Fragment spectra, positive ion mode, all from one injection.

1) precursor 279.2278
S > 30 %: 55.055 [C4H7+]; 57.069 [C4H9+]; 67.054 [C5H7+]; 81.070 [C6H9+]; 91.053 [C7H7+]; 95.087 [C7H11+]
M 10–30 %: 55.018 [C3H3O+]; 57.032; 58.064; 69.070 [C5H9+]; 79.054 [C6H7+]; 82.069; 83.056; 83.083; 85.083; 93.069 [C7H9+]; 107.086 [C8H11+]; 109.100 [C8H13+]; 119.082; 122.106; 131.081; 181.086
W ≤ 10 %: 53.038 [C4H5+]; 71.050 [C4H7O+]; 77.041; 167.062; 168.061; 182.058
Call: Ion formula probably C18H31O2+. This scan alone may not settle the call. (p = 0.85). Elutes at 2.1 min.

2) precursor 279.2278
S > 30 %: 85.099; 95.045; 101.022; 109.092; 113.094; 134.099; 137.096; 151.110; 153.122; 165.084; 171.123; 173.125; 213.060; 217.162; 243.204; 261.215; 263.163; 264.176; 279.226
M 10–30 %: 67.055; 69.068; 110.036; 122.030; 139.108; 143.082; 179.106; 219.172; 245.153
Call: By mass alone: 85.099 C6H13+, 69.068 C5H9+, 67.055 C5H7+. No formula scored well. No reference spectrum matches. Elutes at 2.2 min.

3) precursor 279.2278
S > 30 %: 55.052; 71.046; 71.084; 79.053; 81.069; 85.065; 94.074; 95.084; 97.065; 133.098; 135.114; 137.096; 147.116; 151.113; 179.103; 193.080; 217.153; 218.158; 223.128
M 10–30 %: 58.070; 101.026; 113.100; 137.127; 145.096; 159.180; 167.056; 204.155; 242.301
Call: The ion is C18H31O2+. This scan alone may not settle the call. Some main peaks are unassigned, so the spectrum may be mixed. Elutes at 2.2 min.

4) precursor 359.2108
S > 30 %: 359.215 [C21H28FN2O2+ (precursor)]
M 10–30 %: 107.088 [C5H12FO+]; 124.082; 221.145 [C13H18FN2+]; 256.264
W ≤ 10 %: 133.082; 153.095; 177.115; 195.127 [C11H16FN2+]; 261.118; 263.119 [C14H16FN2O2+ (loss of C7H12)]; 275.164; 290.088; 317.242; 332.111; 343.266
Call: [M+H]+ of C21H27FN2O2; best candidate, uncertain: COc1ccccc1N1CCN(CCCC(O)c2ccc(F)cc2)CC1. This scan alone may not settle the call. (p = 0.55). Elutes at 2.2 min.
Chance of each structure for C21H27FN2O2 [M+H]+: COc1ccccc1N1CCN(CCCC(O)c2ccc(F)cc2)CC1 (0.55); none of these (0.45)

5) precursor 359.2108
S > 30 %: 57.069 [C4H9+]; 70.064 [C4H8N+]; 71.050 [C4H7O+]; 87.044 [C4H7O2+]; 88.075 [C4H10NO+]; 102.088; 256.259
M 10–30 %: 58.065 [C3H8N+]; 60.039; 69.068; 71.083; 81.070 [C6H9+]; 83.050 [C5H7O+]; 91.054; 133.110; 174.053 [C10H8NO2+]; 187.078; 212.024; 226.088; 248.086; 257.269; 283.101; 284.103
W ≤ 10 %: 97.062; 159.116; 163.121 [C10H15N2+]; 200.147; 300.289
Call: [M+H]+ of C21H27FN2O2; best candidate, uncertain: COc1ccccc1N1CCN(CCCC(O)c2ccc(F)cc2)CC1. This scan alone may not settle the call. (p = 0.55). Elutes at 2.2 min.
Chance of each structure for C21H27FN2O2 [M+H]+: COc1ccccc1N1CCN(CCCC(O)c2ccc(F)cc2)CC1 (0.55); none of these (0.45)

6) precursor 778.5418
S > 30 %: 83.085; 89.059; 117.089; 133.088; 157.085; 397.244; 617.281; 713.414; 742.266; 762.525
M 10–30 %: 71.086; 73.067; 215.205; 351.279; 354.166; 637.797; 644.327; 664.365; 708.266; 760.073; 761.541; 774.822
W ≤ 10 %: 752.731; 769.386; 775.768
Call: By mass alone: 89.059 C4H9O2+, 83.085 C6H11+, 71.086 C5H11+. Often a marker: 89.059 (polyethylene glycol unit); isomers are possible. No formula scored well. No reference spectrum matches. Elutes at 2.2 min.

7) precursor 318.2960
S > 30 %: 270.275; 318.301 [C18H40NO3+ (precursor)]
M 10–30 %: 57.070 [C4H9+]; 74.060 [C3H8NO+]; 122.081 [C4H12NO3+]; 271.285
W ≤ 10 %: 56.047; 58.063; 59.071; 71.086 [C5H11+]; 83.088; 85.099; 86.058 [C4H8NO+]; 88.079; 89.059; 97.062; 104.067; 106.084; 118.086 [C5H12NO2+]; 133.082; 177.107; 207.076; 224.166; 256.253; 262.231
Call: Ion formula probably C18H40NO3+. This scan alone may not settle the call. (p = 0.82). Elutes at 2.3 min.

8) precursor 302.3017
S > 30 %: 54.033 [C3H4N+]; 57.069 [C4H9+]; 58.073; 69.070 [C5H9+]; 70.065 [C4H8N+]; 71.085 [C5H11+]; 88.075 [C4H10NO+]
M 10–30 %: 61.009; 92.055; 102.093; 106.082; 120.044; 126.062; 187.031
W ≤ 10 %: 88.041; 107.050; 107.080; 201.051; 233.927; 235.093; 235.111
Call: Ion formula probably C18H40NO2+. (p = 0.54). Elutes at 2.3 min.
Chance of each structure for C18H39NO2 [M+H]+: 2,2'-(Tetradecylimino)diethanol, CCCCCCCCCCCCCCN(CCO)CCO (0.13); none of these (0.87)

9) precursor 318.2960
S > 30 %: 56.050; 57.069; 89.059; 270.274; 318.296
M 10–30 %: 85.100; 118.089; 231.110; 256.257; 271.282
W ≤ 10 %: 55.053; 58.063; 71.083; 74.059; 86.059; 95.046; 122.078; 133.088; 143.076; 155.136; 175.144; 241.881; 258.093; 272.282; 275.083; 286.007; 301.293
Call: Ion formula probably C18H40NO3+. This scan alone may not settle the call. Elutes at 2.3 min.

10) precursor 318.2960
S > 30 %: 56.047; 57.069 [C4H9+]; 60.042; 74.061 [C3H8NO+]; 81.068 [C6H9+]; 85.100 [C6H13+]; 88.074 [C4H10NO+]; 91.054 [C7H7+]; 118.084; 149.043
M 10–30 %: 56.055; 58.065 [C3H8N+]; 67.057; 87.105; 116.046; 135.112; 270.275; 274.081
W ≤ 10 %: 119.087; 243.102
Call: Ion formula probably C18H40NO3+. This scan alone may not settle the call. (p = 0.71). Elutes at 2.3 min.

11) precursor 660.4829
S > 30 %: 660.491 [C32H70NO12+ (precursor)]
W ≤ 10 %: 89.059 [C4H9O2+]; 133.086 [C6H13O3+]; 135.105; 177.111 [C8H17O4+]; 185.196; 229.218; 265.161 [C12H25O6+]; 309.170 [C17H25O5+]; 309.193; 328.208; 375.191; 504.198; 536.998; 552.232; 643.455 [C32H67O12+ (loss of NH3)]; 644.459 [C31H66NO12+ (loss of CH4)]
Call: Ion formula probably C32H70NO12+. This scan alone may not settle the call. (p = 0.67). Elutes at 2.3 min.

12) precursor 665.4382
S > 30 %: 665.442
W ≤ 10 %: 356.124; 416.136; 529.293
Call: Ion formula probably C32H66NaO12+. This ion alone may not settle the call. Elutes at 2.3 min.

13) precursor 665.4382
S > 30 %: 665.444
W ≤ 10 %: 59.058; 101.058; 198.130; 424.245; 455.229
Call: Ion formula probably C32H66NaO12+. This ion alone may not settle the call. Elutes at 2.3 min.

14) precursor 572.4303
S > 30 %: 57.069 [C4H9+]; 85.101 [C6H13+]; 89.059 [C4H9O2+]
M 10–30 %: 71.086 [C5H11+]; 73.064 [C4H9O+]; 87.046; 115.075 [C6H11O2+]; 133.087
W ≤ 10 %: 61.027 [C2H5O2+]; 69.071; 73.026; 90.066; 91.061; 97.103; 144.131; 228.230; 315.875; 499.301; 569.148
Call: [M+NH4]+ of C28H58O10; a weak lead is CCCCCCCCCCOCCOCCOCCOCCOCCOCCOCCOCCOCCO or something close to it. Class: Organooxygen compounds. (p = 0.50). Elutes at 2.3 min.
Chance of each structure for C28H58O10 [M+NH4]+: CCCCCCCCCCOCCOCCOCCOCCOCCOCCOCCOCCOCCO (0.50); CC(C)CCCCCCCOCCOCCOCCOCCOCCOCCOCCOCCOCCO (0.04); none of these (0.46)

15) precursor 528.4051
S > 30 %: 57.070 [C4H9+]; 89.060 [C4H9O2+]
M 10–30 %: 71.085 [C5H11+]; 85.100 [C6H13+]; 87.043 [C4H7O2+]; 133.085 [C6H13O3+]
W ≤ 10 %: 59.050; 73.064 [C4H9O+]; 90.064; 99.111; 140.946; 151.098; 161.114; 177.106
Call: [M+NH4]+ of C26H54O9; a weak lead is CCCCCCCCCCOCCOCCOCCOCCOCCOCCOCCOCCO or something close to it. Class: Organooxygen compounds. (p = 0.68). Elutes at 2.3 min.
Chance of each structure for C26H54O9 [M+NH4]+: CCCCCCCCCCOCCOCCOCCOCCOCCOCCOCCOCCO (0.68); none of these (0.32)

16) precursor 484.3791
S > 30 %: 89.061 [C4H9O2+]
M 10–30 %: 57.069 [C4H9+]; 58.072; 71.087; 73.064 [C4H9O+]; 83.087; 85.098
W ≤ 10 %: 86.104; 87.040; 90.064; 133.088; 235.203; 251.261
Call: Ion C24H54NO8+, likely [M+NH4]+ of C24H50O8; structure open. Class: Organooxygen compounds. This scan alone may not settle the call. (p = 0.89). Elutes at 2.4 min.
Chance of each structure for C24H50O8 [M+NH4]+: CCCCCCCCCCOCCOCCOCCOCCOCCOCCOCCO (0.39); none of these (0.61)

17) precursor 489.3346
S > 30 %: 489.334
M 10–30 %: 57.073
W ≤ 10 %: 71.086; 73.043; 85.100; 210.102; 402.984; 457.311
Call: Ion formula probably C24H50NaO8+. This ion alone may not settle the call. Elutes at 2.4 min.

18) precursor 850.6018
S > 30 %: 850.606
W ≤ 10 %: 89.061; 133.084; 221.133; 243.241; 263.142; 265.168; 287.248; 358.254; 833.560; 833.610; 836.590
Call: Ion formula probably C41H88NO16+. This scan alone may not settle the call. Elutes at 2.4 min.

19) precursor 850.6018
S > 30 %: 57.069 [C4H9+]; 85.101 [C6H13+]; 89.058 [C4H9O2+]; 133.084 [C6H13O3+]
M 10–30 %: 73.066; 87.044 [C4H7O2+]; 90.061; 175.095 [C8H15O4+]; 177.111 [C8H17O4+]
W ≤ 10 %: 69.071; 71.086; 73.026; 74.067; 88.047; 117.054; 117.092 [C6H13O2+]; 134.091; 178.112; 199.205 [C13H27O+]; 203.130; 219.115 [C17H15+]; 220.129; 221.132 [C17H17+]; 287.277; 371.164; 434.980; 625.932
Call: [M+NH4]+ of C41H84O16; a weak lead is CCCCCCCCCCCOCCOCCOCCOCCOCCOCCOCCOCCOCCOCCOCCOCCOCCOCCOCCO or something close to it. Class: Organooxygen compounds. (p = 0.52). Elutes at 2.4 min.
Chance of each structure for C41H84O16 [M+NH4]+: CCCCCCCCCCCOCCOCCOCCOCCOCCOCCOCCOCCOCCOCCOCCOCCOCCOCCOCCO (0.40); none of these (0.60)

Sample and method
Species: Antarctic bacteria
Acquired on: Agilent QTOF
Data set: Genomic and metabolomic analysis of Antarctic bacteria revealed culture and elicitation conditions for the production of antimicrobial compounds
Keywords: Metabolome, Antarctic, Bacteria
MassIVE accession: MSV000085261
